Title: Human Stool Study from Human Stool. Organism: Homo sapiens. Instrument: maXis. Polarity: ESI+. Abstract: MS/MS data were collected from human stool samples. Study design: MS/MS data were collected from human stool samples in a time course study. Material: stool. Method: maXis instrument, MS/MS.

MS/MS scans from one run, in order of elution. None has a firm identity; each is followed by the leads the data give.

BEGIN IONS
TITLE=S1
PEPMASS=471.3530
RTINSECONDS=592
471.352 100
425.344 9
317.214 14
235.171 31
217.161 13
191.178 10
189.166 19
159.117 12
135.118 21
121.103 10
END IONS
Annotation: Tentative formulas, best first: C27H51O4S+ 0.11. By mass alone: 135.118 C10H15+, 121.103 C9H13+.

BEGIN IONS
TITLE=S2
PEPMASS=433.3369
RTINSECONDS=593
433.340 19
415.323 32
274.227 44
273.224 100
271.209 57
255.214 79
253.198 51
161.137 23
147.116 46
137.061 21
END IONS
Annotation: Unknown.

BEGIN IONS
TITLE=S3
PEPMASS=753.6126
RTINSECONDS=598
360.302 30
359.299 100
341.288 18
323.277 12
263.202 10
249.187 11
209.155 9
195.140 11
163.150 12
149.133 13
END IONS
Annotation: Ion formula C48H81O6+; adduct and structure open.

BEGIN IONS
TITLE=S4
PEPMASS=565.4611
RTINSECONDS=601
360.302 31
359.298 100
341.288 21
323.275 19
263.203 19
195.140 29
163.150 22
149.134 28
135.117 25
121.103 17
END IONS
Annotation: Tentative formulas, best first: C38H61O3+ 0.43. By mass alone: 163.150 C12H19+, 149.134 C11H17+, 121.103 C9H13+.

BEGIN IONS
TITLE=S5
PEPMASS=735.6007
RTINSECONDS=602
360.299 24
359.298 100 C24H39O2+
341.287 21 C24H37O+
323.276 24 C24H35+
301.145 22 C18H21O4+
249.184 12 C16H25O2+
195.140 14 C12H19O2+
163.148 18 C12H19+
149.133 14 C11H17+
135.118 14 C10H15+
END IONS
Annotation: Tentative composition C48H79O5+. This scan alone may not settle the call.
Candidates for C48H78O5 [M+H]+, with the chance of each: CC(CCC(=O)OC1CCC2(C)C(CCC3C2CCC2(C)C(C(C)CCC(=O)O)CCC32)C1)C1CCC2C3CCC4CC(O)CCC4(C)C3CCC12C: 16%; CC(CCC(=O)OC(=O)CCC(C)C1CCC2C3CCC4CC(O)CCC4(C)C3CCC12C)C1CCC2C3CCC4CC(O)CCC4(C)C3CCC12C: 3%; other: 81%

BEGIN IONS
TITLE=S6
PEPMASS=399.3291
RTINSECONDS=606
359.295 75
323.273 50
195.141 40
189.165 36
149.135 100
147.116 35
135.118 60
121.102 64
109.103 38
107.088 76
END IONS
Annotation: By mass alone: 135.118 C10H15+, 121.102 C9H13+, 109.103 C8H13+.

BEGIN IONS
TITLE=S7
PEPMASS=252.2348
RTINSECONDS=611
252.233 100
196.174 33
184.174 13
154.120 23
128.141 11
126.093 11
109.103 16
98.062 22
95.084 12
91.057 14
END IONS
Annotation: Losses from the precursor: C4H8 to 196.174, C5H8 to 184.174. By mass alone: 109.103 C8H13+.

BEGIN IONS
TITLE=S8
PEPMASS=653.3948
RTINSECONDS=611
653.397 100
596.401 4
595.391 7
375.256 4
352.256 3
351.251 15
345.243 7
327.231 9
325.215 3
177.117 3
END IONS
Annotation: Unassigned.

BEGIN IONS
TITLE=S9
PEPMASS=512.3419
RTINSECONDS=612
495.333 61
494.333 100
341.288 66 C24H37O+
323.275 39 C24H35+
318.175 25
236.092 34 C12H14NO4+
177.128 39 C12H17O+
163.151 38
149.134 43 C11H17+
135.119 50
END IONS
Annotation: Likely formula C31H45NO5 ([M+H]+, ion C31H46NO5+). Likely class: Steroids and steroid derivatives.
Candidates for C31H45NO5 [M+H]+, with the chance of each: CC(CCC(=O)Nc1ccc(O)c(C(=O)O)c1)C1CCC2C3CCC4CC(O)CCC4(C)C3CCC12C (in silico): 20%; CC(CCC(=O)Nc1ccc(O)c(C(=O)O)c1)C1CCC2C3C(O)CC4CCCCC4(C)C3CCC12C: 5%; other: 75%

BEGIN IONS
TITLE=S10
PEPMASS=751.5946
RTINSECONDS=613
376.295 7
375.293 26 C24H39O3+
359.295 9 C24H39O2+
358.286 28
357.283 100 C24H37O2+
340.274 8
339.271 35 C24H35O+
321.263 7 C17H37O5+
161.133 9 C12H17+
135.118 8 C10H15+
END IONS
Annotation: Tentative composition C48H79O6+. This scan alone may not settle the call.

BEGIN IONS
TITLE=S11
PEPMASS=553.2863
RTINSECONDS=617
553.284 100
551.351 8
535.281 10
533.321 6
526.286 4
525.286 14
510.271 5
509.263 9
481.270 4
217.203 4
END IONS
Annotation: Losses from the precursor: H2O to 535.281.

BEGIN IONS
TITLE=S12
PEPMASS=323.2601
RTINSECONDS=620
265.260 37
247.243 65 C18H31+
177.165 44 C13H21+
163.149 40 C12H19+
149.134 93 C11H17+
135.120 69
121.102 100 C9H13+
111.118 36 C8H15+
107.086 46 C8H11+
95.086 45 C7H11+
END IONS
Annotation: Tentative composition C20H35O3+. This scan alone may not settle the call.

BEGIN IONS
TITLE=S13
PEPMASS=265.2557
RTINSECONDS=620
265.252 63 C18H33O+ (precursor)
247.242 35 C18H31+
163.150 42 C12H19+
149.133 67 C11H17+
135.118 100 C10H15+
121.103 59
109.101 55 C8H13+
107.086 56 C8H11+
97.102 34 C7H13+
95.087 49
END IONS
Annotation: Likely formula C18H34O2 ([M+H-H2O]+, ion C18H33O+). This scan alone may not settle the call.

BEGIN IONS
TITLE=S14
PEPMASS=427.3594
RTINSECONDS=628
339.225 7
205.123 14 C13H17O2+
179.110 5
177.093 5
166.096 9
165.092 100 C10H13O2+
163.075 4 C10H11O2+
149.132 6 C11H17+
149.095 4 C10H13O+
137.098 7 C9H13O+
END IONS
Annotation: Tentative composition C29H47O2+. Likely class: Prenol lipids.
Candidates for C29H46O2 [M+H]+, with the chance of each: CC(C)=CCCC(C)=CCCC(C)CCCC1(C)CCc2c(C)c(O)c(C)c(C)c2O1: 30%; CC(C)=CCCC(C)=CCCC(C)=CCCC(C)CCc1c(C)c(O)c(C)c(C)c1O: 8%; other: 62%

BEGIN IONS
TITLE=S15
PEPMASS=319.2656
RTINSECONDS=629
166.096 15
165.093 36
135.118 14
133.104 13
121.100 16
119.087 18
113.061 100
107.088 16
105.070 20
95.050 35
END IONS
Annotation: Tentative formulas, best first: C21H35O2+ 0.31. By mass alone: 135.118 C10H15+.

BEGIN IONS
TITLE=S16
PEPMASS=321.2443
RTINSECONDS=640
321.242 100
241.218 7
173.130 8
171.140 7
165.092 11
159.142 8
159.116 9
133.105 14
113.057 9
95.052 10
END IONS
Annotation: Ion formula C20H33O3+; adduct and structure open. This scan alone may not settle the call.

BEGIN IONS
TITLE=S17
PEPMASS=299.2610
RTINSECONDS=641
235.241 26 C17H31+
161.134 22 C12H17+
147.117 30 C11H15+
141.127 100 C9H17O+
133.102 34 C10H13+
123.118 45 C9H15+
109.101 49 C8H13+
107.087 26 C8H11+
105.071 25 C8H9+
95.086 49 C7H11+
END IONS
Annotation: Tentatively 10-Oxooctadecanoic acid, CCCCCCCCC(=O)CCCCCCCCC(=O)O (C18H34O3, [M+H]+). This scan alone may not settle the call.
Candidates for C18H34O3 [M+H]+, with the chance of each: 10-Oxooctadecanoic acid, CCCCCCCCC(=O)CCCCCCCCC(=O)O: 51%; FA 18:1+1O, CCCCCCCCC1OC1CCCCCCCC(=O)O: 3%; other: 46%

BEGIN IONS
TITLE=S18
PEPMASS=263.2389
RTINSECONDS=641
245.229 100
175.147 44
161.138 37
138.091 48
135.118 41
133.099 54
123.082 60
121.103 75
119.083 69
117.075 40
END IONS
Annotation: Tentative composition C18H31O+. Some main peaks are unassigned, so the spectrum may be mixed.

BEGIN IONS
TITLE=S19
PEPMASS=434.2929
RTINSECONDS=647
416.283 19 C25H38NO4+
371.193 20
321.253 21
276.157 20 C16H22NO3+
191.105 19 C12H15O2+
141.126 24 C9H17O+
136.040 100 C7H6NO2+
123.116 19 C9H15+
109.101 19 C8H13+
108.046 24 C6H6NO+
END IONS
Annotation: Tentative composition C25H40NO5+.
Candidates, with the chance of each: manoalide, CC(=CCCC1=CCC(C2=CC(=O)OC2O)OC1O)CCC1=C(C)CCCC1(C)C as [M+NH4]+: 7%; 3-Nitrobenzyl 3-oxooctadecanoate, CCCCCCCCCCCCCCCC(=O)CC(=O)OCc1cccc([N+](=O)[O-])c1 as [M+H]+: 4%; CC(=CCCC(C=O)=CCC(O)C1=CC(=O)OC1O)CCC1=C(C)CCCC1(C)C as [M+NH4]+: 4%; other: 85%

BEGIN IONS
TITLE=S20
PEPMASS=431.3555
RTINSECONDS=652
431.355 8 C28H47O3+ (precursor)
231.141 9
221.119 10 C13H17O3+
203.105 5 C13H15O2+
191.107 7 C12H15O2+
177.090 6 C11H13O2+
175.112 6 C12H15O+
165.092 6 C10H13O2+
152.078 13
151.076 100 C9H11O2+
END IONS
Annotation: Tentative composition C28H47O3+.
Candidates for C28H46O3 [M+H]+, with the chance of each: Cc1c(O)cc2c(c1C)OC(C)(C(=O)CCC(C)CCCC(C)CCCC(C)C)CC2 (in silico): 8%; Cc1c(O)cc2c(c1C)OC(C)(CCCC(C)CCCC(C)CCCC(C)C)CC2=O: 5%; Cc1cc(O)c(C=O)c2c1OC(C)(CCCC(C)CCCC(C)CCCC(C)C)CC2: 4%; Cc1c(O)cc2c(c1C)OC(C)(CCCC(C)CCCC(C)CCCC(C)C=O)CC2 (in silico): 3%; other: 80%

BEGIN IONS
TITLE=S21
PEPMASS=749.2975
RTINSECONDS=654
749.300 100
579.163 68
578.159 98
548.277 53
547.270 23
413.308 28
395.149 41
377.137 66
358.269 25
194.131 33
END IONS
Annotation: Likely formula C42H46O11 ([M+Na]+, ion C42H46NaO11+).
Candidates for C42H46O11 [M+Na]+, with the chance of each: CC(=CCOc1c2c(cc3occc13)OC1(C=C2)OC(CCC(C)=CCOc2c3ccoc3cc3oc(=O)ccc23)C(C)(C)O1)CCC(O)C(C)(C)O: 37%; Paradisin A, CC(=CCOc1c2ccoc2cc2oc(=O)ccc12)CCC(OC(C)(C)C(O)CCC(C)=CCOc1c2ccoc2cc2oc(=O)ccc12)C(C)(C)O: 19%; CC(=CCOc1c2c(cc3ccoc13)OC1(C=C2)OC(CCC(C)=CCOc2c3ccoc3cc3oc(=O)ccc23)C(C)(C)O1)CCC(O)C(C)(C)O: 4%; other: 40%

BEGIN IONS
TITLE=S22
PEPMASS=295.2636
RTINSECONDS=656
119.954 13
116.104 12
114.067 16
113.059 100 C6H9O2+
107.082 18
105.068 17 C8H9+
95.087 19 C7H11+
95.051 59 C6H7O+
93.071 13 C7H9+
52.041 13
END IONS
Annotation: Tentative composition C19H35O2+.
Candidates for C19H34O2 [M+H]+, with the chance of each: [(2E)-3,7-dimethylocta-2,6-dienyl] nonanoate, CCCCCCCCC(=O)OCC=C(C)CCC=C(C)C: 14%; butan-2-yl (2E,4E)-3,7,11-trimethyldodeca-2,4-dienoate, CCC(C)OC(=O)C=C(C)C=CCC(C)CCCC(C)C: 7%; tridecyl (E)-3-cyclopropylprop-2-enoate, CCCCCCCCCCCCCOC(=O)C=CC1CC1: 7%; tridecyl (2E,4E)-hexa-2,4-dienoate, CC=CC=CC(=O)OCCCCCCCCCCCCC: 7%; 2-methylpropyl (2E,4E)-3,7,11-trimethyldodeca-2,4-dienoate, CC(C=CCC(C)CCCC(C)C)=CC(=O)OCC(C)C: 3%; other: 62%

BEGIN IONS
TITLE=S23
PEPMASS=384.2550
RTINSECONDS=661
283.160 17
187.072 13
161.058 20
136.048 15
135.118 12 C10H15+
135.045 100 C8H7O2+
131.050 24 C9H7O+
107.050 12 C7H7O+
103.054 15 C8H7+
95.094 12
END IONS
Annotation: [M+H]+ of C24H33NO3; probably guineensine, CC(C)CNC(=O)C=CC=CCCCCCCC=Cc1ccc2c(c1)OCO2 or a near isomer. Likely class: Benzodioxoles.
Candidates for C24H33NO3 [M+H]+, with the chance of each: guineensine, CC(C)CNC(=O)C=CC=CCCCCCCC=Cc1ccc2c(c1)OCO2: 26%; CC(C)CCNC(=O)C=CC=CCCCCCC=Cc1ccc2c(c1)OCO2: 8%; other: 66%

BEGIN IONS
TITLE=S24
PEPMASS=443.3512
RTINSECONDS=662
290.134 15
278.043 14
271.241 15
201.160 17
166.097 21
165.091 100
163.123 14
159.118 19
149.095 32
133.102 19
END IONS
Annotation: Tentative composition C29H47O3+. Some main peaks are unassigned, so the spectrum may be mixed.

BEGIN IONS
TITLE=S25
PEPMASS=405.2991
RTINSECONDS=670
405.299 4 C25H41O4+ (precursor)
387.287 3
369.181 3
205.125 6
191.107 14 C12H15O2+
175.111 3
152.078 10
151.076 100 C9H11O2+
144.174 3
123.078 6
END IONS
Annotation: [M+H]+ of C25H40O4; a weak lead is 11'-Carboxy-gamma-chromanol, Cc1c(O)cc2c(c1C)OC(C)(CCCC(C)CCCC(C)CCC(=O)O)CC2 or something close to it. This scan alone may not settle the call.
Candidates for C25H40O4 [M+H]+, with the chance of each: 11'-Carboxy-gamma-chromanol, Cc1c(O)cc2c(c1C)OC(C)(CCCC(C)CCCC(C)CCC(=O)O)CC2: 66%; other: 34%

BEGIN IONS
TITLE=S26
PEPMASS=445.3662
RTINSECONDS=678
427.354 3
204.109 4
203.107 15 C13H15O2+
189.089 5 C12H13O2+
177.091 6 C11H13O2+
167.097 3
166.095 16
165.091 100 C10H13O2+
149.097 6 C10H13O+
137.097 9 C9H13O+
END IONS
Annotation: Tentative composition C29H49O3+. Likely class: Prenol lipids.
Candidates for C29H48O3 [M+H]+, with the chance of each: Cc1c(C)c2c(c(C)c1O)CC(=O)C(C)(CCCC(C)CCCC(C)CCCC(C)C)O2: 30%; Cc1c(C)c2c(c(C=O)c1O)CCC(C)(CCCC(C)CCCC(C)CCCC(C)C)O2: 8%; CC(=CCc1c(C)c(O)c(C)c(C)c1O)C(=O)CCC(C)CCCC(C)CCCC(C)C: 7%; other: 55%

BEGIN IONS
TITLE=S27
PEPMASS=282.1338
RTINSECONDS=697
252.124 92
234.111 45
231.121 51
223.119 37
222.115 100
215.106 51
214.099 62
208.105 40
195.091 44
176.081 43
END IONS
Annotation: Losses from the precursor: CH2O to 252.124, C2H4O2 to 222.115.

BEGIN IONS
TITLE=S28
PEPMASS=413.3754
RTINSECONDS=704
411.302 8
189.125 47 C13H17O+
175.107 10
174.107 14
170.032 8
161.092 9
151.075 9
150.098 15
149.094 100 C10H13O+
106.074 11
END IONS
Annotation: Tentative composition C29H49O+. This scan alone may not settle the call.

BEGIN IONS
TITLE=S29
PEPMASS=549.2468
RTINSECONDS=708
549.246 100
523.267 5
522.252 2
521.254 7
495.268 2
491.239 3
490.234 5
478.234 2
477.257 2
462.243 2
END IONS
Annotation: Losses from the precursor: CO to 521.254.

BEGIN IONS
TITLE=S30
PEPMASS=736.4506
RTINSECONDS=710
499.468 17
310.083 28
309.096 21
308.088 100
283.231 17
233.055 21 C11H9N2O4+
179.045 49 C8H7N2O3+
177.111 22
165.088 85 C5H13N2O4+
162.021 49 C5H8NO3S+
END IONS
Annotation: Likely formula C39H65N3O8S ([M+H]+, ion C39H66N3O8S+). This scan alone may not settle the call.

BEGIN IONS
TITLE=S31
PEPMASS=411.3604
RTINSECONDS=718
203.175 100
189.162 70 C14H21+
177.160 54
175.147 79 C13H19+
161.131 69 C12H17+
149.131 69 C11H17+
147.116 55 C11H15+
133.101 91 C10H13+
121.100 70 C9H13+
109.101 69 C8H13+
END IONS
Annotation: Ion formula C29H47O+; adduct and structure open. This scan alone may not settle the call.
Candidates, with the chance of each: CC(C)=CCCC(C)(O)C1CCC2C1C(O)CC1C2(C)CCC2C(C)(C)C(O)CCC21C as [M+H-2H2O]+: 9%; CC(C)=CCCC(O)C1CCC2(C)C1C(O)CC1C3(C)CCC(O)C(C)(C)C3CCC12C as [M+H-2H2O]+: 4%; CC1(C)CCC2CCC3(C)C(=CCC4C5(C)CCC(=O)C(C)(C)C5CCC43C)C2C1 as [M+H]+: 4%; other: 83%

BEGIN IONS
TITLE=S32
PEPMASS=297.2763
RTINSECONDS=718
247.241 59 C18H31+
191.180 46
163.148 36 C12H19+
149.132 89 C11H17+
135.115 100 C10H15+
121.100 78 C9H13+
109.101 69 C8H13+
107.085 88 C8H11+
97.065 47 C6H9O+
95.086 54 C7H11+
END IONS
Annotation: Tentatively the lipid FA 18:1 methyl ester (C19H36O2, [M+H]+).

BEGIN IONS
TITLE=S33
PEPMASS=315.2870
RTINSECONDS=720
265.249 42
247.240 93 C18H31+
191.177 32
163.147 49 C12H19+
149.131 100 C11H17+
135.116 78 C10H15+
121.100 63 C9H13+
109.102 30 C8H13+
107.085 52 C8H11+
95.085 37 C7H11+
END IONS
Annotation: Likely formula C19H38O3 ([M+H]+, ion C19H39O3+). Likely class: Fatty Acyls.

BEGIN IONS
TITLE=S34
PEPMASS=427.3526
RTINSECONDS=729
409.341 15
219.138 17 C14H19O2+
205.123 18 C13H17O2+
202.165 14
201.157 34
177.163 17 C13H21+
166.094 18
165.091 100 C10H13O2+
135.118 16 C10H15+
107.082 16
END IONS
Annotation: Ion formula C29H47O2+; adduct and structure open. This scan alone may not settle the call.
